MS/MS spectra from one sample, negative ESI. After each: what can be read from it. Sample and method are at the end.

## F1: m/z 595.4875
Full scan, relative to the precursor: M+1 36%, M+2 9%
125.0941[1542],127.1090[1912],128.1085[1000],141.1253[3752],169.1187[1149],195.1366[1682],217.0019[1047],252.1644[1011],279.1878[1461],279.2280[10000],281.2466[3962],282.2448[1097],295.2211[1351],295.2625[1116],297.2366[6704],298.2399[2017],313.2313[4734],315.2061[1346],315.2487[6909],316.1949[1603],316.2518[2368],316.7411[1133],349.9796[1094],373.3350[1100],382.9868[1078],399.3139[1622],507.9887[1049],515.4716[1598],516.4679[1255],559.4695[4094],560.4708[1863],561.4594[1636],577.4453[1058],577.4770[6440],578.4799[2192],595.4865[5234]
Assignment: Losses from the precursor: H2O to 577.4770. Observed at 1.8 min. Energy setting: 45.

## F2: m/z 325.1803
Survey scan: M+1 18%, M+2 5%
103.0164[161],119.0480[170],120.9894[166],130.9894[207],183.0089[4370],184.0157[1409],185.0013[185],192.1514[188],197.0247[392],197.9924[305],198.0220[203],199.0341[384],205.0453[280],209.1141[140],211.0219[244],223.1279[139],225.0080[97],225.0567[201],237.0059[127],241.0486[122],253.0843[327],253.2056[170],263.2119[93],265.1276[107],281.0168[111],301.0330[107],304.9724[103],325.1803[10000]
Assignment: Likely iron adduct ion: FeC12H33N2O4-. Confidence 0.54. Observed at 1.8 min. Energy setting: 24.

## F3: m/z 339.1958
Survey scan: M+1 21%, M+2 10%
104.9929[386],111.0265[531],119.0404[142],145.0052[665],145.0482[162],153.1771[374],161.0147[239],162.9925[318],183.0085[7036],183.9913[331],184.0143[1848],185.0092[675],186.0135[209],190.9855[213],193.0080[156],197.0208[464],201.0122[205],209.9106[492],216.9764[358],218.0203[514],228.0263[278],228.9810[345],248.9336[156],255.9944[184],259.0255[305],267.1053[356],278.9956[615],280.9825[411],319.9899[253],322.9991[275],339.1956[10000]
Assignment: Ion formula probably C22H27O3-. This scan alone may not settle the call. Observed at 1.8 min. Energy setting: 25.

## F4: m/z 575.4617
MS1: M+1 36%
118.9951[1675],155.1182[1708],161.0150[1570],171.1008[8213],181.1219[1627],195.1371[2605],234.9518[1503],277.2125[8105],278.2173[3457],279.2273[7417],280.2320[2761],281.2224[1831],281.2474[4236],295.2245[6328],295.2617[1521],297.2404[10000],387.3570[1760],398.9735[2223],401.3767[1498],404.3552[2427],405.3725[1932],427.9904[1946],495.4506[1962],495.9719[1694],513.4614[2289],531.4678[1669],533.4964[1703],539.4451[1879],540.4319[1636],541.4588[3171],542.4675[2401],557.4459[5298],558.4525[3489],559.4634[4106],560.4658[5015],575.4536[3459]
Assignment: Low-mass fragments fit 155.1182 C8H15N2O-. Tentative formulas, best first: C31H63N2O7- (score 0.09, explains 67%). Observed at 1.8 min. Energy setting: 44.

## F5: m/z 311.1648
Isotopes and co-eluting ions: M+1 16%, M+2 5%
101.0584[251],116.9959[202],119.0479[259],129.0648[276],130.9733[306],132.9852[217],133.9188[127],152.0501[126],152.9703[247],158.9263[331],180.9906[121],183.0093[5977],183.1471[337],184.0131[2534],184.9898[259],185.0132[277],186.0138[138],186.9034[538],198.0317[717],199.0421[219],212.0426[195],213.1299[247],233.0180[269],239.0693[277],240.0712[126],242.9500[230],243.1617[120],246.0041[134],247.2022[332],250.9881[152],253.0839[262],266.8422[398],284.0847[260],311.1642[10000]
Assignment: The ion is C17H27O3S-. This scan alone may not settle the call. Observed at 1.8 min. Energy setting: 22.

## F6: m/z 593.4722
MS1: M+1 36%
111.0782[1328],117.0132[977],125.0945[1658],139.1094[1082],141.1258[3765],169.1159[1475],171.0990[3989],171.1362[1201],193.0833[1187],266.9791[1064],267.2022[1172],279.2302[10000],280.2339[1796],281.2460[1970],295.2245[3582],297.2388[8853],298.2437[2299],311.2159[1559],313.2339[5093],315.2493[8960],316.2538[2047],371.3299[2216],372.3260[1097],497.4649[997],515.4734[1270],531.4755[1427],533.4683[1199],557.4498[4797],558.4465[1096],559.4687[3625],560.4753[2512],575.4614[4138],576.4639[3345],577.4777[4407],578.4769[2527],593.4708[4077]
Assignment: Losses from the precursor: H2O to 575.4614, 2 H2O to 557.4498. Observed at 1.8 min. Energy setting: 45.

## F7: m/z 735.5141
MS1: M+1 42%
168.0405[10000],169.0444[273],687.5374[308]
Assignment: Ion formula probably C39H77ClN2O6P-. Observed at 1.9 min. Energy setting: 56.

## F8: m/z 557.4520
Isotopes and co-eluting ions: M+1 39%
111.0777[791],113.0581[639],125.0952[537] <C8H13O->,135.0774[708],136.9996[623],143.0653[660],143.1049[585],168.0413[1119] <C8H8O4-•>,169.1203[588],178.1022[931],181.1197[821],221.1509[2052],242.0824[762],260.3068[911],261.0159[960],261.9849[551],276.9777[615],279.2295[878] <C18H31O2->,283.2606[10000] <C18H35O2->,284.2624[3132],287.9772[536],312.0009[909],495.4525[1682] <C35H59O->,496.4549[1519],497.4664[1877],498.4746[671],506.4203[549],522.4071[673],539.3827[625],539.4410[2441] <C36H59O3->,540.3835[649],540.4393[1631],541.4570[2551],542.4606[1018],543.4710[546],557.4495[1583] <precursor>
Assignment: Ion formula probably C36H61O4-. Confidence 0.58. Observed at 1.9 min. Energy setting: 42.

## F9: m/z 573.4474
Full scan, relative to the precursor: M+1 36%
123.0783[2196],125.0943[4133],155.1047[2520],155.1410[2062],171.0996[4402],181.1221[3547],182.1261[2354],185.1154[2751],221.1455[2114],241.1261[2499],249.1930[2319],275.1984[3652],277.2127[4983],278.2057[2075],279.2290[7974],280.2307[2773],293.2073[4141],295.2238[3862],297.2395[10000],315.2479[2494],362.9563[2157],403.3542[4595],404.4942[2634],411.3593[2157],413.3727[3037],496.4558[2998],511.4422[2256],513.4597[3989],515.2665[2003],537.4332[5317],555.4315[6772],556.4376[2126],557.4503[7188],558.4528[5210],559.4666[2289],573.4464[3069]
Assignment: Ion formula probably C36H61O5-. This scan alone may not settle the call. Some main peaks are unassigned, so the spectrum may be mixed. Observed at 1.9 min. Energy setting: 43.

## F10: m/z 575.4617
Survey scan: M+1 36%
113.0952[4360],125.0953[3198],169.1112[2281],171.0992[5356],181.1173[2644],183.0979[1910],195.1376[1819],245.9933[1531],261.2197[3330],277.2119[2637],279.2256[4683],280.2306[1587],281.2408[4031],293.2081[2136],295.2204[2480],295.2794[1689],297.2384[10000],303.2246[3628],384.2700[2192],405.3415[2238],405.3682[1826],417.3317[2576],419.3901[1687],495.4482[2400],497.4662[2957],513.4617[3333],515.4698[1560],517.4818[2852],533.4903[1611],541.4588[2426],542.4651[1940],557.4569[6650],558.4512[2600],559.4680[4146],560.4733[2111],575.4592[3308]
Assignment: Ion formula probably C36H63O5-. This scan alone may not settle the call. Some main peaks are unassigned, so the spectrum may be mixed. Observed at 2.0 min. Energy setting: 44.

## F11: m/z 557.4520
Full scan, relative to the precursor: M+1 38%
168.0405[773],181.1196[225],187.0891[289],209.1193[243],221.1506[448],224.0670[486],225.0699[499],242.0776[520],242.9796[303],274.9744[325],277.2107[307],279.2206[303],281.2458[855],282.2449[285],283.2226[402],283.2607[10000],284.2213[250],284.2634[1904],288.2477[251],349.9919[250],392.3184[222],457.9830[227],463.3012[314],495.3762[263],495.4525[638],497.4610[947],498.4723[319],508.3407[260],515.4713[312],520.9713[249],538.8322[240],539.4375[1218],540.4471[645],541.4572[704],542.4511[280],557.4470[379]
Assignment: Tentative formulas, best first: C31H61N2O6- (score 0.15, explains 59%). Observed at 2.0 min. Energy setting: 42.

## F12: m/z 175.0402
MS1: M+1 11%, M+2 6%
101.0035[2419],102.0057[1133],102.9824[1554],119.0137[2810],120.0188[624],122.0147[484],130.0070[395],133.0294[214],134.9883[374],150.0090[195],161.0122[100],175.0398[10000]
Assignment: Likely calcium adduct ion: CaC4H11N2O3-. This scan alone may not settle the call. Confidence 0.80. Observed at 2.2 min. Energy setting: 12.

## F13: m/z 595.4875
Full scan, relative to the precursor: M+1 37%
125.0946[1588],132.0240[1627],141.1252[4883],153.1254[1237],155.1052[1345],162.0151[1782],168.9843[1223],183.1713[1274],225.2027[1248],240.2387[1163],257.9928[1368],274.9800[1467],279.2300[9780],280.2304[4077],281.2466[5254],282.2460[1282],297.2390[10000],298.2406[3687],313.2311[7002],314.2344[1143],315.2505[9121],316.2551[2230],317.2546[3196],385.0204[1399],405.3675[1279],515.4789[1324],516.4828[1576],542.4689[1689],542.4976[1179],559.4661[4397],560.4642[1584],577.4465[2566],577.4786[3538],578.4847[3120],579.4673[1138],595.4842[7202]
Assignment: Possibly a dimer of the ion at 297.2390. Losses from the precursor: H2O to 577.4786, 2 H2O to 559.4661. Observed at 2.3 min. Energy setting: 45.

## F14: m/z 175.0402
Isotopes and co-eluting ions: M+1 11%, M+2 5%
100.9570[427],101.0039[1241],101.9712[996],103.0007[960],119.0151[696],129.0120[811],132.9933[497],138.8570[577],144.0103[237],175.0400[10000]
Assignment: Likely calcium adduct ion: CaC4H11N2O3-. This scan alone may not settle the call. Confidence 0.80. Observed at 2.4 min. Energy setting: 12.

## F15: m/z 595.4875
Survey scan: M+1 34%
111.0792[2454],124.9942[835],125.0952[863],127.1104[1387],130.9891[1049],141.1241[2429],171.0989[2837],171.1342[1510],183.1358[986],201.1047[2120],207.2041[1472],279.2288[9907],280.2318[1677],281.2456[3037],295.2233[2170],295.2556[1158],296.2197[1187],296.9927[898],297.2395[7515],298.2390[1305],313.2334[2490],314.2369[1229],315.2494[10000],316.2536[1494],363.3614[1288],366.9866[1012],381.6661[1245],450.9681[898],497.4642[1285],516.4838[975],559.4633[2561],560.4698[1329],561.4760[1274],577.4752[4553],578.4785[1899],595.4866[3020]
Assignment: Possibly a dimer of the ion at 297.2395. Losses from the precursor: H2O to 577.4752. Observed at 2.4 min. Energy setting: 45.

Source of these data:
Species: Homo sapiens
MS platform: Agilent 6550 QTOF
Study design: Case-control metabolomics of follicular fluid from women undergoing IVF, comparing women with unexplained infertility to controls whose male partners had abnormal semen parameters. Samples were analysed by HILIC and reversed-phase LC-MS/MS in positive and negative modes.
Sample metadata: method: HILIC negative mode; clinical group: unexplained infertility; material: follicular fluid; sample source: Follicular fluid; fertility status: UI
Study: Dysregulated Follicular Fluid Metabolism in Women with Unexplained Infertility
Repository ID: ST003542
